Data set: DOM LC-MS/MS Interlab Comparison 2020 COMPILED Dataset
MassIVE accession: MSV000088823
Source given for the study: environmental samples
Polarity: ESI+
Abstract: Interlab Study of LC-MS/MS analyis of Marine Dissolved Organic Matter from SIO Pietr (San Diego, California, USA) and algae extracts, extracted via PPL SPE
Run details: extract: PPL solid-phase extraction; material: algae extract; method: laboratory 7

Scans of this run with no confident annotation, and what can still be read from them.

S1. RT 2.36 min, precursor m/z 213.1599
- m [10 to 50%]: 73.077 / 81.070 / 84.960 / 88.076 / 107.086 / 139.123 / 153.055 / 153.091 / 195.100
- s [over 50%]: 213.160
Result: Ion formula probably C11H21N2O2+.
Fragment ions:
m/z 213.160 precursor
m/z 153.091 C9H13O2+ loss of C2H8N2
m/z 139.123 C8H15N2+ loss of C3H6O2
m/z 107.086 C8H11+ loss of C3H10N2O2
m/z 88.076 C4H10NO+ loss of C7H11NO
m/z 81.070 C6H9+ loss of C5H12N2O2
m/z 73.077 C3H9N2+ loss of C8H12O2

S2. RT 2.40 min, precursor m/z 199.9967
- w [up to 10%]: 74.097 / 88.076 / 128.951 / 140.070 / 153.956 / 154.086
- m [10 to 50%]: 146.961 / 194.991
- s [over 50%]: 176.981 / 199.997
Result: Likely iron adduct ion: FeC2H9N4O2Na+.

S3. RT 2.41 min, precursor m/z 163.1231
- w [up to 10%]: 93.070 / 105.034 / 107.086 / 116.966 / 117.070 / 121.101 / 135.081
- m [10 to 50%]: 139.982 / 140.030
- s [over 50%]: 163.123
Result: The ion is C10H15N2+. Another ion of the same compound would help confirm this.

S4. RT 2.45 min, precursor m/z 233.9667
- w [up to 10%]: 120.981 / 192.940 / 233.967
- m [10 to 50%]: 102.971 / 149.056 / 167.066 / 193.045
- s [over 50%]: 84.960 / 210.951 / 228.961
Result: Reads as inorganic or metal-containing ion.

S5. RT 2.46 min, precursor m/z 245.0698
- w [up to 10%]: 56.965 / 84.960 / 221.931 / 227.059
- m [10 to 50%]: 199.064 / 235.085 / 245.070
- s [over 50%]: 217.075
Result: Reads as metal adduct ion.

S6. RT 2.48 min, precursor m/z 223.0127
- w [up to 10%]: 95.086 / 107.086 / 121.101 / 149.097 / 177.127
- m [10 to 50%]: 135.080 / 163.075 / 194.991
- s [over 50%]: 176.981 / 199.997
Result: No confident formula. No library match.

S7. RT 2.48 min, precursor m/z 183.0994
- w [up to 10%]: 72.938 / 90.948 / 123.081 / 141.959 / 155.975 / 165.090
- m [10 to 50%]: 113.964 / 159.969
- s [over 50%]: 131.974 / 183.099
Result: No confident formula. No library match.

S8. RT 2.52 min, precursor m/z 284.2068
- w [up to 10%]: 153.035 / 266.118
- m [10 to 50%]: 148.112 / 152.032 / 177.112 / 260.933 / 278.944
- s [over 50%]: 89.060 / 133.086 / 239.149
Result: [M+NH4]+ of C12H26O6; best candidate, uncertain: 3,6,9,12,15-Pentaoxaheptadecan-1-ol, CCOCCOCCOCCOCCOCCO.
Fragment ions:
m/z 239.149 C10H23O6+ loss of C2H7N
m/z 133.086 C6H13O3+ loss of C6H17NO3
m/z 89.060 C4H9O2+ loss of C8H21NO4
Structure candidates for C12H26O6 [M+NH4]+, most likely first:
3,6,9,12,15-Pentaoxaheptadecan-1-ol, CCOCCOCCOCCOCCOCCO: 51%
not listed: 49%

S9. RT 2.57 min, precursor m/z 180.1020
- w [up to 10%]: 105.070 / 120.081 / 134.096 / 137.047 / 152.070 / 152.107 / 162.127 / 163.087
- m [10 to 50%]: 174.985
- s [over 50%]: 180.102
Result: C10H14NO2+; most likely C10H13NO2 as [M+H]+. No structure assigned.

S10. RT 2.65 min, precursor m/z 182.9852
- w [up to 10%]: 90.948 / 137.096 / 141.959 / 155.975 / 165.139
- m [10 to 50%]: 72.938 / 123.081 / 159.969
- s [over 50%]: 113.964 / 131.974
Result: Reads as inorganic or metal-containing ion. This scan alone may not settle the call.

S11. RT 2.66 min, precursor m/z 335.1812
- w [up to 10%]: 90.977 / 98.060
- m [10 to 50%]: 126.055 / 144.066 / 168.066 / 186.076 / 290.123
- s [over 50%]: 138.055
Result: Ion formula probably C14H27N2O7+.
Fragment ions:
m/z 290.123 C12H20NO7+ loss of C2H7N
m/z 186.076 C8H12NO4+ loss of C6H15NO3
m/z 168.066 C8H10NO3+ loss of C6H17NO4
m/z 144.066 C6H10NO3+ loss of C8H17NO4
m/z 138.055 C7H8NO2+ loss of C7H19NO5
m/z 126.055 C6H8NO2+
m/z 98.060 C5H8NO+

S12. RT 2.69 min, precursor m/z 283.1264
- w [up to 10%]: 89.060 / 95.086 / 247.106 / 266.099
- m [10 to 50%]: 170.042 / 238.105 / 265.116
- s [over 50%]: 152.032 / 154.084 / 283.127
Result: [M+Na]+ of C11H20N2O5; a weak lead is gamma-Glutamylleucine, CC(C)CC(NC(=O)CCC(N)C(=O)O)C(=O)O or something close to it.
Fragment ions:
m/z 283.127 precursor
m/z 265.116 C11H18N2NaO4+ loss of H2O
m/z 238.105 C10H17NNaO4+ loss of CH3NO
m/z 170.042 C5H9NNaO4+ loss of C6H11NO
m/z 154.084 C6H13NNaO2+ loss of C5H7NO3
m/z 152.032 C5H7NNaO3+ loss of C6H13NO2
m/z 95.086 C7H11+ loss of C4H9N2NaO5
m/z 89.060 C4H9O2+ loss of C7H11N2NaO3
Structure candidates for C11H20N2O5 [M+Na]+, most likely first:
gamma-Glutamylleucine, CC(C)CC(NC(=O)CCC(N)C(=O)O)C(=O)O: 15%
2-[[(4S)-4-amino-4-carboxybutanoyl]amino]hexanoic acid, CCCCC(NC(=O)CCC(N)C(=O)O)C(=O)O: 5%
gamma-Glu-Ile, CCC(C)C(NC(=O)CCC(N)C(=O)O)C(=O)O: 3%
not listed: 77%

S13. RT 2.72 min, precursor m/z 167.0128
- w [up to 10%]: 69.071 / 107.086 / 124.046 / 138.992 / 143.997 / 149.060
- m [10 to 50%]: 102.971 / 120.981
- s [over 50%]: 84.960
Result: Reads as inorganic or metal-containing ion.

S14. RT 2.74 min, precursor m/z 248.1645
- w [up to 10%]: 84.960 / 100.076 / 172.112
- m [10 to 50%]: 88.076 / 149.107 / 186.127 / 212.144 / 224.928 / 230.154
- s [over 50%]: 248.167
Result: Neutral losses: H2O to 230.154, 2 H2O to 212.144. Small ions: 100.076 C5H10NO+, 88.076 C4H10NO+. No confident formula. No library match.

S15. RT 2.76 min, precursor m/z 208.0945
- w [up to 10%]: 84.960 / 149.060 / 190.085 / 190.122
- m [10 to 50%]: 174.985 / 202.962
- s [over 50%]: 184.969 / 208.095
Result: The ion is C9H15NNaO3+. Another ion of the same compound would help confirm this.

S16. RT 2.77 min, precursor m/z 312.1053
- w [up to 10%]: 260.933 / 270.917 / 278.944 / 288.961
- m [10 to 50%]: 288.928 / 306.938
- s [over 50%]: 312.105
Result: The ion is C12H19NNaO7+. Another ion of the same compound would help confirm this.

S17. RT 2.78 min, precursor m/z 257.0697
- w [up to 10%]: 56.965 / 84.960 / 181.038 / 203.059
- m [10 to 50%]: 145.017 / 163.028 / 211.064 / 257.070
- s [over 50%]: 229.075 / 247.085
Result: Reads as metal adduct ion.

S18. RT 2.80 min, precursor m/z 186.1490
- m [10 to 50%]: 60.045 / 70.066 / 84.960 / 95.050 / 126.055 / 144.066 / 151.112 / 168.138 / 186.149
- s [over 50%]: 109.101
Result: C10H20NO2+; most likely C10H19NO2 as [M+H]+. No structure assigned.
Fragment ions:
m/z 186.149 precursor
m/z 168.138 C10H18NO+ loss of H2O
m/z 151.112 C10H15O+ loss of H2O + NH3
m/z 109.101 C8H13+ loss of C2H7NO2
m/z 95.050 C6H7O+ loss of C4H13NO
m/z 70.066 C4H8N+ loss of C6H12O2
m/z 60.045 C2H6NO+ loss of C8H14O
Structure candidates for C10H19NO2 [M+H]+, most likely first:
Atagabalin, CC1CC(CN)(CC(=O)O)CC1C: 23%
not listed: 77%

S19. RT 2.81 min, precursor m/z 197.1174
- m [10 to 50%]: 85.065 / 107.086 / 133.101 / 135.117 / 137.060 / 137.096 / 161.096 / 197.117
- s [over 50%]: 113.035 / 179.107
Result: Likely Loliolide, CC1(C)CC(O)CC2(C)OC(=O)C=C12 (C11H16O3, [M+H]+). Class: Benzofurans.
Fragment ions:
m/z 197.117 precursor
m/z 179.107 C11H15O2+ loss of H2O
m/z 161.096 C11H13O+ loss of 2 H2O
m/z 137.096 C9H13O+ loss of C2H4O2
m/z 137.060 C8H9O2+ loss of C3H8O
m/z 135.117 C10H15+ loss of CH2O3
m/z 133.101 C10H13+ loss of CH2O2 + H2O
m/z 107.086 C8H11+ loss of C3H6O3
m/z 85.065 C5H9O+ loss of C6H8O2
Structure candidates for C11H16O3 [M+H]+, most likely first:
Loliolide, CC1(C)CC(O)CC2(C)OC(=O)C=C12: 77%
not listed: 23%

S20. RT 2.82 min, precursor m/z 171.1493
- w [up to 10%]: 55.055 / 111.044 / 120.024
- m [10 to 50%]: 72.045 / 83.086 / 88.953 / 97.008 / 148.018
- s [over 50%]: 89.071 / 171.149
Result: C9H19N2O+; most likely C9H18N2O as [M+H]+. No structure assigned.
Fragment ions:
m/z 171.149 precursor
m/z 89.071 C3H9N2O+ loss of C6H10
m/z 83.086 C6H11+ loss of C3H8N2O
m/z 72.045 C3H6NO+ loss of C6H13N
m/z 55.055 C4H7+ loss of C5H12N2O
Structure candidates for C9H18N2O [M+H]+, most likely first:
3-Cyclohexyl-1,1-dimethylurea, CN(C)C(=O)NC1CCCCC1: 34%
not listed: 66%

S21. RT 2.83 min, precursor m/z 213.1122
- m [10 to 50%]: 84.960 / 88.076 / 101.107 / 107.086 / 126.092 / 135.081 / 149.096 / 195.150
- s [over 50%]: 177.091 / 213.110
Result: Neutral losses: 2 H2O to 177.091, CH2O2 + H2O to 149.096. Small ions: 149.096 C10H13O+, 135.081 C9H11O+, 107.086 C8H11+, 101.107 C5H13N2+, 88.076 C4H10NO+. No confident formula. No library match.

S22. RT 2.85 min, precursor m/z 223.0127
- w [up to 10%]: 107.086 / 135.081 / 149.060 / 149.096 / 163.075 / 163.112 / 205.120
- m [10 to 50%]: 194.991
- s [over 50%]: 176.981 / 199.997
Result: No confident formula. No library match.

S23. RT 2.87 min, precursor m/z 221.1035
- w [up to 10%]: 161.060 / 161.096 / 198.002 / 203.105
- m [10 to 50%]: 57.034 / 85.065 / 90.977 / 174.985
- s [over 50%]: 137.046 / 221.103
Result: C10H13N4O2+; most likely C10H12N4O2 as [M+H]+. No structure assigned. Class: Imidazopyrimidines.
Fragment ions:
m/z 221.103 precursor
m/z 137.046 C5H5N4O+ loss of C5H8O
m/z 85.065 C5H9O+ loss of C5H4N4O
m/z 57.034 C3H5O+ loss of C7H8N4O
Structure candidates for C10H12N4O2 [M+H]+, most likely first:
CCC(=O)CCn1cnc2c(=O)[nH]cnc21 (in silico): 14%
not listed: 86%

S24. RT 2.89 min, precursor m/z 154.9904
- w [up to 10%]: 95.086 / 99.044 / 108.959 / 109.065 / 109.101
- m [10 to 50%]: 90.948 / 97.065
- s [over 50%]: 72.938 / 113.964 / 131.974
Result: Reads as inorganic or metal-containing ion.

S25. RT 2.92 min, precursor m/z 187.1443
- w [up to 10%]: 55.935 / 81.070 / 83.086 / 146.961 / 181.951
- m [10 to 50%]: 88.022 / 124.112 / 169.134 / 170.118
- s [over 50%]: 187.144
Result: C9H19N2O2+; most likely C9H18N2O2 as [M+H]+. No structure assigned.
Fragment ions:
m/z 187.144 precursor
m/z 170.118 C9H16NO2+ loss of NH3
m/z 169.134 C9H17N2O+ loss of H2O
m/z 124.112 C8H14N+ loss of CH5NO2
m/z 83.086 C6H11+ loss of C3H8N2O2
m/z 81.070 C6H9+ loss of C3H10N2O2

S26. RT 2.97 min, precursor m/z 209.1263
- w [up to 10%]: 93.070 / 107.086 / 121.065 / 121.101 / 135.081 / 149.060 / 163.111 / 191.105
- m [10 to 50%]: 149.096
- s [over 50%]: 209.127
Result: C9H18N2NaO2+; most likely C9H18N2O2 as [M+Na]+. No structure assigned. Another ion of the same compound would help confirm this.
Fragment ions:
m/z 209.127 precursor
m/z 135.081 C9H11O+ loss of H7N2NaO
m/z 121.101 C9H13+ loss of H5N2NaO2
m/z 121.065 C8H9O+ loss of CH9N2NaO
m/z 107.086 C8H11+ loss of CH7N2NaO2
m/z 93.070 C7H9+ loss of C2H9N2NaO2

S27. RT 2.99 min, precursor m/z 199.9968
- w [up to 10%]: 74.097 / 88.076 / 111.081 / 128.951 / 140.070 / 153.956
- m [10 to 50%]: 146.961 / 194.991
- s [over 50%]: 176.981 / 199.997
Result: Likely iron adduct ion: FeC2H9N4O2Na+.

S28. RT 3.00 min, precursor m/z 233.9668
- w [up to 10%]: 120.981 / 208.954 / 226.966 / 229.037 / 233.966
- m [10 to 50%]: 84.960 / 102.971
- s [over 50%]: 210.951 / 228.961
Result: Reads as inorganic or metal-containing ion.

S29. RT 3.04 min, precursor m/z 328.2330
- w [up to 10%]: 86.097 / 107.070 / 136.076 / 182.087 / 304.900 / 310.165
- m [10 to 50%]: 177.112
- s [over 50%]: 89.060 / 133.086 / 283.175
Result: [M+NH4]+ of C14H30O7; best candidate, uncertain: CCOCCOCCOCCOCCOCCOCCO. Class: Organooxygen compounds.
Fragment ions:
m/z 283.175 C12H27O7+ loss of C2H7N
m/z 177.112 C8H17O4+ loss of C6H17NO3
m/z 133.086 C6H13O3+ loss of C8H21NO4
m/z 107.070 C4H11O3+
m/z 89.060 C4H9O2+
Structure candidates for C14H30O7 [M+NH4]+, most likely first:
CCOCCOCCOCCOCCOCCOCCO: 62%
not listed: 38%

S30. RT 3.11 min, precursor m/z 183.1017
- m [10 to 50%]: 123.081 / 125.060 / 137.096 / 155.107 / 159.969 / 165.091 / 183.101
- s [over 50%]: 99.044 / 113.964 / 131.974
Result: Ion formula probably C10H15O3+.
Fragment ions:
m/z 183.101 precursor
m/z 165.091 C10H13O2+ loss of H2O
m/z 155.107 C9H15O2+ loss of CO
m/z 137.096 C9H13O+ loss of CH2O2
m/z 125.060 C7H9O2+ loss of C3H6O
m/z 123.081 C8H11O+ loss of C2H4O2
m/z 99.044 C5H7O2+ loss of C5H8O

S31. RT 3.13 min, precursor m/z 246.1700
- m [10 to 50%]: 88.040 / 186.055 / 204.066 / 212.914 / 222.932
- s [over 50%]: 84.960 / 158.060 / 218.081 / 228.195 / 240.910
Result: The ion is C12H24NO4+. This scan alone may not settle the call.

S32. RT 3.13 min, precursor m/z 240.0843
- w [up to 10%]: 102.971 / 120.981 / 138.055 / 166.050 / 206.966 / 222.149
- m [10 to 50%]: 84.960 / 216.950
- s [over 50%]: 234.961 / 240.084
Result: The ion is C9H15NNaO5+. Another ion of the same compound would help confirm this.

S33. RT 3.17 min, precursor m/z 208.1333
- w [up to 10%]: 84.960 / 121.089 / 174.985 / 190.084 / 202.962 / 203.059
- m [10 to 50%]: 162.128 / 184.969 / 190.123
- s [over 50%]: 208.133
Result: The ion is C12H18NO2+. This scan alone may not settle the call.

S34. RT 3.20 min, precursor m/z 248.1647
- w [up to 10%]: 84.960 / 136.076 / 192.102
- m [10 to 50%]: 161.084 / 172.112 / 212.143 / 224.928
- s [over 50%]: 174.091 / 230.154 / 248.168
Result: Neutral losses: H2O to 230.154, 2 H2O to 212.143. Small ions: 174.091 C11H12NO+, 172.112 C12H14N+, 136.076 C8H10NO+. No confident formula. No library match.
